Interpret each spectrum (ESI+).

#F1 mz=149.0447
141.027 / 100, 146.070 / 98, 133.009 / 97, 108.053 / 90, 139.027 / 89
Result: Best ion formula, uncertain: C5H9O5+. Some main peaks are unassigned, so the spectrum may be mixed. It comes off at 3.1 min.

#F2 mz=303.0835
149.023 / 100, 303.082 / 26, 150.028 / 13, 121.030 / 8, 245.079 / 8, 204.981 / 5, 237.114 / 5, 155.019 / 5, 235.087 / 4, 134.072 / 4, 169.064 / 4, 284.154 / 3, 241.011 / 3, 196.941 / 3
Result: Best ion formula, uncertain: C14H16NaO6+. This scan alone may not settle the call. It comes off at 4.7 min.
Peak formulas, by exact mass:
m/z 303.082 C14H16NaO6+ (precursor)
m/z 245.079 C12H14NaO4+ (C2H2O2 lost)
m/z 149.023 C8H5O3+

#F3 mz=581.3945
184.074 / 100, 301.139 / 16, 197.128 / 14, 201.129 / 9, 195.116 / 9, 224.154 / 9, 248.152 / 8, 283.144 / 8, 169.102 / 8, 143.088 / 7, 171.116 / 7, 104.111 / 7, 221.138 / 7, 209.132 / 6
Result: By mass alone: 171.116 C13H15+, 169.102 C13H13+. It comes off at 6.5 min.

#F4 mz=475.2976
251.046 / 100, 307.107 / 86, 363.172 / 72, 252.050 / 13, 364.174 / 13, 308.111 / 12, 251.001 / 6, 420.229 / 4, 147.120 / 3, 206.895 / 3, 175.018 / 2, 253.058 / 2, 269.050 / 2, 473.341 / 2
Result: Composition C28H44O4P+; not identified further. This scan alone may not settle the call. It comes off at 7.1 min.

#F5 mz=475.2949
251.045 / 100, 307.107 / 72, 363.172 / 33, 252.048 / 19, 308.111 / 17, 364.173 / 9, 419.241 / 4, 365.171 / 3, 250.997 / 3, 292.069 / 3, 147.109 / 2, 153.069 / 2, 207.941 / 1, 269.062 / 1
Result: Tentative formulas, best first: C30H39N2O3+ 0.09. It comes off at 7.1 min.

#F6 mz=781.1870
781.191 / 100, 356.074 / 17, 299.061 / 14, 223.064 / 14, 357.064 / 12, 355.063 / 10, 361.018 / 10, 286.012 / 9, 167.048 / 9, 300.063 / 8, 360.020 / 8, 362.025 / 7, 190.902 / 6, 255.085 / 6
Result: Reads as siloxane background ion. This scan alone may not settle the call. It comes off at 9.0 min.

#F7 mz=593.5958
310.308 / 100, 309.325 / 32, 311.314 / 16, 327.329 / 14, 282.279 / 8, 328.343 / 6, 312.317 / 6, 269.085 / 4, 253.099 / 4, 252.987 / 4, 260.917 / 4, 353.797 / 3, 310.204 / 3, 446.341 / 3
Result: Best ion formula, uncertain: C38H77N2O2+. This scan alone may not settle the call. It comes off at 9.5 min.

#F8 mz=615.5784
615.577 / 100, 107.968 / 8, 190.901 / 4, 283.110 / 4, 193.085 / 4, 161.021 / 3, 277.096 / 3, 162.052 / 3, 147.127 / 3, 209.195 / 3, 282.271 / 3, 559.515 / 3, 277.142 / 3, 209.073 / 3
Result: Composition C38H76N2NaO2+; not identified further. Another ion of the same compound would help confirm this. It comes off at 9.6 min.

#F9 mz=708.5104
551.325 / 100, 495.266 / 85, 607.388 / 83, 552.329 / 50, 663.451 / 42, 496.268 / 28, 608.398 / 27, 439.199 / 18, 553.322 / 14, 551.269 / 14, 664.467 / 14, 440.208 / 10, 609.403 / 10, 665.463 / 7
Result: Losses from the precursor: C2H7N to 663.451. Tentative formulas, best first: C46H66N3O3+ 0.11. It comes off at 10.2 min.

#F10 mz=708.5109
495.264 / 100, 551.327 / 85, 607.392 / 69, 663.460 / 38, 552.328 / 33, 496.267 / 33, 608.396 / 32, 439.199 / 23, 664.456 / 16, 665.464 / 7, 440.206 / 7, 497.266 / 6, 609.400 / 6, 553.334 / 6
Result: Tentative formulas, best first: C46H66N3O3+ 0.12. It comes off at 10.3 min.

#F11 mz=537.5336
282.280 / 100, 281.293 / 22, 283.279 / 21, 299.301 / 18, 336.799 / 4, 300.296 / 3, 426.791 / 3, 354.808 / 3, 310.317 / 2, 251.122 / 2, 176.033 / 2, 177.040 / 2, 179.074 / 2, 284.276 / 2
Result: [M+H]+ of C34H68N2O2; a weak lead is N-[2-(hexadecanoylamino)ethyl]hexadecanamide, CCCCCCCCCCCCCCCC(=O)NCCNC(=O)CCCCCCCCCCCCCCC or something close to it. Likely class: Fatty Acyls. It comes off at 10.4 min.
Possible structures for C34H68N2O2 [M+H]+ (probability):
N-[2-(hexadecanoylamino)ethyl]hexadecanamide, CCCCCCCCCCCCCCCC(=O)NCCNC(=O)CCCCCCCCCCCCCCC, p=0.62
none of these, p=0.38
Peak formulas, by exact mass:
m/z 282.280 C18H36NO+

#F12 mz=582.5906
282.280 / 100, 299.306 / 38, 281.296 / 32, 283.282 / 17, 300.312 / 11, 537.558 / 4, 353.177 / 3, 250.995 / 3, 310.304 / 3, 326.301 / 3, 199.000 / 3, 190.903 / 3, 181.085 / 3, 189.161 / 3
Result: [M+NH4]+ of C36H72N2O2; a weak lead is N-[2-(hexadecanoylamino)ethyl]octadecanamide, CCCCCCCCCCCCCCCCCC(=O)NCCNC(=O)CCCCCCCCCCCCCCC or something close to it. It comes off at 10.4 min.
Possible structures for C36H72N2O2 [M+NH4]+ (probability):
N-[2-(hexadecanoylamino)ethyl]octadecanamide, CCCCCCCCCCCCCCCCCC(=O)NCCNC(=O)CCCCCCCCCCCCCCC, p=0.69
none of these, p=0.31
Peak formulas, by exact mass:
m/z 299.306 C18H39N2O+
m/z 282.280 C18H36NO+
m/z 281.296 C18H37N2+

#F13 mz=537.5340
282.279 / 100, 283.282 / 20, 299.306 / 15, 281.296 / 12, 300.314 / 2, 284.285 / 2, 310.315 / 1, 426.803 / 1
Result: [M+H]+ of C34H68N2O2; a weak lead is N-[2-(hexadecanoylamino)ethyl]hexadecanamide, CCCCCCCCCCCCCCCC(=O)NCCNC(=O)CCCCCCCCCCCCCCC or something close to it. Likely class: Fatty Acyls. It comes off at 10.4 min.
Possible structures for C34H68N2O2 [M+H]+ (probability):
N-[2-(hexadecanoylamino)ethyl]hexadecanamide, CCCCCCCCCCCCCCCC(=O)NCCNC(=O)CCCCCCCCCCCCCCC, p=0.68
none of these, p=0.32
Peak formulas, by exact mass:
m/z 299.306 C18H39N2O+
m/z 282.279 C18H36NO+
m/z 281.296 C18H37N2+

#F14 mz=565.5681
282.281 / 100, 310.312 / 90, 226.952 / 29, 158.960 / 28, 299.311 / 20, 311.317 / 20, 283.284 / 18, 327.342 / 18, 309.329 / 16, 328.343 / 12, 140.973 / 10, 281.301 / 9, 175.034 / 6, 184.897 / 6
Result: Composition C36H73N2O2+; not identified further. This scan alone may not settle the call. It comes off at 11.5 min.

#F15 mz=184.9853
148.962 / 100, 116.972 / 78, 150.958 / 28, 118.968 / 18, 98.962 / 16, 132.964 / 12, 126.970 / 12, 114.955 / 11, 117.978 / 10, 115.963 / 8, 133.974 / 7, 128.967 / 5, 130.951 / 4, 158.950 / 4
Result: Reads as inorganic or metal-containing ion. It comes off at 12.4 min.

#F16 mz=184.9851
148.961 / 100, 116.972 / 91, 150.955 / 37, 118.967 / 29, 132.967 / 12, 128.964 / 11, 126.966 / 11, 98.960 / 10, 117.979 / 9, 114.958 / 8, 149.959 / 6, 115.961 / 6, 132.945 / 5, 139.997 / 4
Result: Reads as inorganic or metal-containing ion. It comes off at 12.4 min.

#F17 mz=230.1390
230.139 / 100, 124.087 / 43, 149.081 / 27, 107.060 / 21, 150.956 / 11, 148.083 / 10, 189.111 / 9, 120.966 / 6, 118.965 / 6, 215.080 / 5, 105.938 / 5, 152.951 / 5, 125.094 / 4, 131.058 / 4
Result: Best ion formula, uncertain: C11H20NO4+. This scan alone may not settle the call. It comes off at 12.4 min.

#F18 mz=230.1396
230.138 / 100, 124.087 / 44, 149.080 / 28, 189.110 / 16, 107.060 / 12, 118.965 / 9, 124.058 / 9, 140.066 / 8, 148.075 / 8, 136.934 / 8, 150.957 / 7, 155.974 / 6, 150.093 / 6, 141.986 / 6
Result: By mass alone: 124.087 C6H10N3+, 107.060 C6H7N2+. It comes off at 12.4 min.

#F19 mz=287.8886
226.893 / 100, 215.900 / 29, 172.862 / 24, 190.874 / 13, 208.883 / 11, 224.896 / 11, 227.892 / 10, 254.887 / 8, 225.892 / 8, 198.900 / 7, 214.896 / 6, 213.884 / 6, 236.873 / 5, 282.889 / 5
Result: Reads as inorganic or metal-containing ion. It comes off at 12.6 min.

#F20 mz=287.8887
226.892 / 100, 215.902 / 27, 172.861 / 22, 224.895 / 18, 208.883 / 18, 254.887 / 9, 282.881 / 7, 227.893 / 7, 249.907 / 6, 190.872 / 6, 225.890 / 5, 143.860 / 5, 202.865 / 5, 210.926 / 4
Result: Reads as inorganic or metal-containing ion. It comes off at 12.7 min.

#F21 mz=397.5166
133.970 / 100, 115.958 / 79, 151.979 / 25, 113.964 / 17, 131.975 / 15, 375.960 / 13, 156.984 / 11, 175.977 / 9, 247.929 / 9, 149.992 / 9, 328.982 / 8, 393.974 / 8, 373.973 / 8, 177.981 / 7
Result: Reads as inorganic or metal-containing ion. It comes off at 12.9 min.

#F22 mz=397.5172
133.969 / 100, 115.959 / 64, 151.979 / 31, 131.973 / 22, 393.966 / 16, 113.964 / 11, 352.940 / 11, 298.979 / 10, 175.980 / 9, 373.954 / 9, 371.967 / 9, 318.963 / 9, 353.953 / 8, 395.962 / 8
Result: Reads as inorganic or metal-containing ion. It comes off at 13.0 min.

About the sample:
Study organism: Coral
MS platform: Q Exactive
Project: Coral Organelles
